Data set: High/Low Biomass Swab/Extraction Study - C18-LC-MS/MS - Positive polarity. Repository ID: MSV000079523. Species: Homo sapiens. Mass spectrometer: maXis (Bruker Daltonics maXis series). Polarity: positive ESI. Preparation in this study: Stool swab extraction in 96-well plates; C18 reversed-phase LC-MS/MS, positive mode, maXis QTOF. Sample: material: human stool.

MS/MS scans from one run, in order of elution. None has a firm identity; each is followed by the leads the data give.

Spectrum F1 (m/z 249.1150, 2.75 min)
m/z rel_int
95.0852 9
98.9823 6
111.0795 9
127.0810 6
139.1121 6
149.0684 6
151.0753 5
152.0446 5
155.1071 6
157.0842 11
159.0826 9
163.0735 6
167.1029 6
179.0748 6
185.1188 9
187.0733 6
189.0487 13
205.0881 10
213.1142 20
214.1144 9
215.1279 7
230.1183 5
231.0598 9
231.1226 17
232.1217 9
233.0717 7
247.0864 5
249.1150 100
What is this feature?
Composition C14H17O4+; not identified further. This scan alone may not settle the call.

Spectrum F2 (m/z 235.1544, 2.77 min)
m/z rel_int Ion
81.0703 9 C6H9+ (loss of C5H14O5)
83.0821 10
86.0955 10
93.0720 8
97.1015 31 C7H13+ (loss of C4H10O5)
107.0844 22 C8H11+ (loss of C3H12O5)
125.0945 55
126.0985 22
135.0836 8
137.0153 8
143.1067 100 C8H15O2+ (loss of C3H8O3)
144.1107 14
146.0544 8
153.0465 9
155.1468 8
161.0755 8
176.0732 9
190.0369 10
192.0788 11
193.0803 10
199.0825 11
202.0813 8
204.0645 9
211.9988 10
217.1081 9
217.1442 74 C11H21O4+ (loss of H2O)
218.1491 9
224.1021 10
What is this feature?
Tentative composition C11H23O5+. This scan alone may not settle the call. (p = 0.80)

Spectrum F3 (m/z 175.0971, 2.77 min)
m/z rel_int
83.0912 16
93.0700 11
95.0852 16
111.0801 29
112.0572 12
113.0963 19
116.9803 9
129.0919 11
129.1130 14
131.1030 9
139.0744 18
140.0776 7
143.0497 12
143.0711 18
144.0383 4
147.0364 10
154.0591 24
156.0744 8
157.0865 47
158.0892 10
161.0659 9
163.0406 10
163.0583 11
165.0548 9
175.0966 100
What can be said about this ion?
Likely formula C8H14O4 ([M+H]+, ion C8H15O4+).

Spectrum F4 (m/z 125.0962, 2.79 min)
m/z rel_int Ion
79.0585 4
81.0738 4
83.0459 3
83.0869 8 C6H11+ (loss of C2H2O)
84.9614 4
91.8655 3
95.0852 3 C7H11+ (loss of CH2O)
95.0987 1
96.9868 3
97.0635 4 C6H9O+ (loss of C2H4)
97.1005 14 C7H13+ (loss of CO)
97.1219 4
98.1021 3
107.0853 17 C8H11+ (loss of H2O)
108.0854 3
125.0968 100 C8H13O+ precursor
Annotation?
Composition C8H13O+; not identified further. This scan alone may not settle the call. (p = 0.98).
Structure candidates for C8H12O [M+H]+, most likely first: 2,5,5-trimethylcyclopent-2-en-1-one, CC1=CCC(C)(C)C1=O, p=0.04; 2,3-Dimethyl-2-cyclohexen-1-one, CC1=C(C)C(=O)CCC1, p=0.03; 3,5-dimethylhexa-2,4-dienal, CC(C)=CC(C)=CC=O, p=0.03; CC1=C(C=O)C(C)CC1 (in silico), p=0.03; other, p=0.87

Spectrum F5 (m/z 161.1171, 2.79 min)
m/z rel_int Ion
79.0536 8 C6H7+ (loss of C2H10O3)
83.0840 15
97.1008 55 C7H13+ (loss of CH2O2 + H2O)
98.1038 8
107.0854 17 C8H11+ (loss of 3 H2O)
108.0899 5
109.8540 5
117.9845 5
124.9852 4
125.0185 4
125.0963 100 C8H13O+ (loss of 2 H2O)
125.1208 6
126.0993 15
126.8369 4
129.0475 5
130.0474 5
134.8295 4
138.0412 6
139.0029 4
139.0358 6
141.0586 6
143.1063 60 C8H15O2+ (loss of H2O)
144.1102 13
144.1504 5
147.0412 4
150.0751 6
150.1433 5
153.1153 5
What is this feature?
Likely formula C8H16O3 ([M+H]+, ion C8H17O3+). This scan alone may not settle the call. (p = 0.81).
Structure candidates for C8H16O3 [M+H]+, most likely first: 3-Hydroxyoctanoic acid, CCCCCC(O)CC(=O)O, p=0.05; 7-Hydroxyoctanoic acid, CC(O)CCCCCC(=O)O, p=0.05; 6-(2-hydroxypropan-2-yl)oxan-3-ol, CC(C)(O)C1CCC(O)CO1, p=0.04; other, p=0.86

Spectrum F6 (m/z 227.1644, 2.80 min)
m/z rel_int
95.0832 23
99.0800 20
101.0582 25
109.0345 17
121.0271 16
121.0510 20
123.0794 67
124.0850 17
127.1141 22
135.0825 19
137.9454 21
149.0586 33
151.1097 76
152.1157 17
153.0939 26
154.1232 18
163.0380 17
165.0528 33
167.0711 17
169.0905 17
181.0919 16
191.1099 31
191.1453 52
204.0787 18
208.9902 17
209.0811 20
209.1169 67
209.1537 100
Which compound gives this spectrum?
Composition C13H23O3+; not identified further. Some main peaks are unassigned, so the spectrum may be mixed.

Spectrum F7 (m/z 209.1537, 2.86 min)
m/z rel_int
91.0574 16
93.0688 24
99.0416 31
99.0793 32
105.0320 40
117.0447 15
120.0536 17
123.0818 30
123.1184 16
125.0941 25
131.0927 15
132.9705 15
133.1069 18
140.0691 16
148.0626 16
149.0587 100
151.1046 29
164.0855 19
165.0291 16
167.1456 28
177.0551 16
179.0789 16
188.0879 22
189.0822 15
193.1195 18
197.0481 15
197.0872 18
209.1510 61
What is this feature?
By mass alone: 123.1184 C9H15+, 123.0818 C8H11O+. No confident formula. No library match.

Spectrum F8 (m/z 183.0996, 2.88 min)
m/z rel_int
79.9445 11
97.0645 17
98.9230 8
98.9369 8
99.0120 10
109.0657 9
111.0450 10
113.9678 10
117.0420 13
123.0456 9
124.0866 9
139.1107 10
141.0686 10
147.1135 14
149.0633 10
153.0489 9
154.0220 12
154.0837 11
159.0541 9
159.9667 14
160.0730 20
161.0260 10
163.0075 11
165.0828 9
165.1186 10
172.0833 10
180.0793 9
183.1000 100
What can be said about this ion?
Composition C8H16NaO3+; not identified further. Another ion of the same compound would help confirm this.

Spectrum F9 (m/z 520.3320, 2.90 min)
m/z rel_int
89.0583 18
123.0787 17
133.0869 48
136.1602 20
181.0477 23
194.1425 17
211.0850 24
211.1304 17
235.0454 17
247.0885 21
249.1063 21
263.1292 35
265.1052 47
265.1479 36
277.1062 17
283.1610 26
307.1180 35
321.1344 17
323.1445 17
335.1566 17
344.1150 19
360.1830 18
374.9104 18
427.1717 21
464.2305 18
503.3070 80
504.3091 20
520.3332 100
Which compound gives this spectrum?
Tentative composition C22H50NO12+. This scan alone may not settle the call.

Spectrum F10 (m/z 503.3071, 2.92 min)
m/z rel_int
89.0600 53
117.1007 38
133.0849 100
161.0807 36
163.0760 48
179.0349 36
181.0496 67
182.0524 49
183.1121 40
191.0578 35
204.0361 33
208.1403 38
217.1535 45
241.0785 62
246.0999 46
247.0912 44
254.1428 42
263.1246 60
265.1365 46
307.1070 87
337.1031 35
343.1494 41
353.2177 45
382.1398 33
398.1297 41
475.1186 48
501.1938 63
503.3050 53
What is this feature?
Composition C22H47O12+; not identified further. This scan alone may not settle the call. Some main peaks are unassigned, so the spectrum may be mixed.

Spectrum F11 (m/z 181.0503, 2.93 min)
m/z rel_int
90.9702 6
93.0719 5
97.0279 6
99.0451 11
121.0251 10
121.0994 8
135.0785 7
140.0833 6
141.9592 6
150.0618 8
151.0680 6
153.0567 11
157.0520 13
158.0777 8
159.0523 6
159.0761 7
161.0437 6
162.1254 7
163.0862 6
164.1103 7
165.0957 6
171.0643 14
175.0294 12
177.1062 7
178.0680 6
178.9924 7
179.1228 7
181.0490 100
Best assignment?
Tentative composition C9H9O4+.

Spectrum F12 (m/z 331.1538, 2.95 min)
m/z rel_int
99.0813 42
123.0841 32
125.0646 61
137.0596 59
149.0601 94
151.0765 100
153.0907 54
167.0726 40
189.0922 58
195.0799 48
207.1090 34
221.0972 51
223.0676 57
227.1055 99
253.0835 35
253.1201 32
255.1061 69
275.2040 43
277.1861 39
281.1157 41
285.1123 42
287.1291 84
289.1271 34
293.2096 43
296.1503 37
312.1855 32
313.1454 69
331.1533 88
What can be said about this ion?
Likely formula C19H22O5 ([M+H]+, ion C19H23O5+).

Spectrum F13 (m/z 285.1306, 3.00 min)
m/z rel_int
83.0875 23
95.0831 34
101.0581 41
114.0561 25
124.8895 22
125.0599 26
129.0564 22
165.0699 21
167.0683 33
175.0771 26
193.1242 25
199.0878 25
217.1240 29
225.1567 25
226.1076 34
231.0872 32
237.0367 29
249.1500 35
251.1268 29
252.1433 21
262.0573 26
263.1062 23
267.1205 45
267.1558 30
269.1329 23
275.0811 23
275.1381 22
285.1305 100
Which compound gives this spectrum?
Composition C12H22NaO6+; not identified further. Another ion of the same compound would help confirm this. Some main peaks are unassigned, so the spectrum may be mixed.

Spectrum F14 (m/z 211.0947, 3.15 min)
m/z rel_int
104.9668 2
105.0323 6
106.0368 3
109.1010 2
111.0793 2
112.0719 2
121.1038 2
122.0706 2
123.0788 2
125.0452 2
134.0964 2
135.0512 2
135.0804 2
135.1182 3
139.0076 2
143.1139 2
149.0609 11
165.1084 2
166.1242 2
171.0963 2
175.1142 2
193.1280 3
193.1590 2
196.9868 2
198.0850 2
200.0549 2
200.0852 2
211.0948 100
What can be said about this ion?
Tentative composition C9H16NaO4+.

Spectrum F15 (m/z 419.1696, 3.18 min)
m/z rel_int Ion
125.0952 16 C8H13O+
159.0842 18
167.0688 51
171.1020 16 C9H15O3+
173.0606 99 C11H9O2+
189.1116 16 C9H17O4+
190.0602 25
203.0719 20 C12H11O3+
205.0863 100 C12H13O3+
217.0860 69 C13H13O3+
218.0886 28
219.1035 16 C13H15O3+
223.0948 15 C12H15O4+ (loss of C10H12O4)
233.0808 20 C13H13O4+ (loss of C9H14O4)
235.0965 45 C13H15O4+ (loss of C9H12O4)
247.0955 23 C14H15O4+ (loss of C8H12O4)
251.0840 21
251.1098 20
265.1074 72 C14H17O5+ (loss of C8H10O3)
266.1103 23
271.1086 16
315.0856 24 C17H15O6+ (loss of C5H12O2)
330.1082 28
331.1148 23 C18H19O6+ (loss of C4H8O2)
377.1430 22
383.1611 42
401.1713 77
402.1772 25
What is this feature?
[M+H]+ of C22H26O8; best candidate, uncertain: syringaresinol, COc1cc(C2OCC3C(c4cc(OC)c(O)c(OC)c4)OCC23)cc(OC)c1O. (p = 0.56).
Structure candidates for C22H26O8 [M+H]+, most likely first: syringaresinol, COc1cc(C2OCC3C(c4cc(OC)c(O)c(OC)c4)OCC23)cc(OC)c1O, p=0.56; other, p=0.44

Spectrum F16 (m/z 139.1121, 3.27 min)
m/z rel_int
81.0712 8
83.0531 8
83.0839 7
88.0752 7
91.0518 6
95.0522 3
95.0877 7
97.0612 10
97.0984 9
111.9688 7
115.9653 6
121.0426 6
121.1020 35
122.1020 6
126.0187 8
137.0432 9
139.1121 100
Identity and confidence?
Composition C9H15O+; not identified further.

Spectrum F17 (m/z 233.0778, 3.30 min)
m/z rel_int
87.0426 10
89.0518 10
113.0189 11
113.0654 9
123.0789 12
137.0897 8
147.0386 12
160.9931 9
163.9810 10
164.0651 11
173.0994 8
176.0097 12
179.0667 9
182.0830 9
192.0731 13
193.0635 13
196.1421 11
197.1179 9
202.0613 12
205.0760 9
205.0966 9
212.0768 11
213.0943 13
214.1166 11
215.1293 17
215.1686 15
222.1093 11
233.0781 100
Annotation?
Composition C11H14NaO4+; not identified further. Another ion of the same compound would help confirm this.

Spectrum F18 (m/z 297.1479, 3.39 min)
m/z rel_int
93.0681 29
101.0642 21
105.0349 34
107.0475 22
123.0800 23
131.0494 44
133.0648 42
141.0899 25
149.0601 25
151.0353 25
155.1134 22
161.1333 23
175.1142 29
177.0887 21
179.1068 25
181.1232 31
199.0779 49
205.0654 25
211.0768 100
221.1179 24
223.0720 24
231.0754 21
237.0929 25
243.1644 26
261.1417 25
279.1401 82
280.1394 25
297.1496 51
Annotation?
Tentative composition C19H21O3+.

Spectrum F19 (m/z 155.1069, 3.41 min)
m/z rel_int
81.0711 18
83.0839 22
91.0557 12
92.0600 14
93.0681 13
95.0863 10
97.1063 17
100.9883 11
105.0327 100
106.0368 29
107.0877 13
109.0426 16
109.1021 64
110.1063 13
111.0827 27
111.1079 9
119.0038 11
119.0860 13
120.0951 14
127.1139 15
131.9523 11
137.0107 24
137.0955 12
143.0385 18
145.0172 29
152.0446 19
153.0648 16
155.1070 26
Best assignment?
Composition C9H15O2+; not identified further. Some main peaks are unassigned, so the spectrum may be mixed.
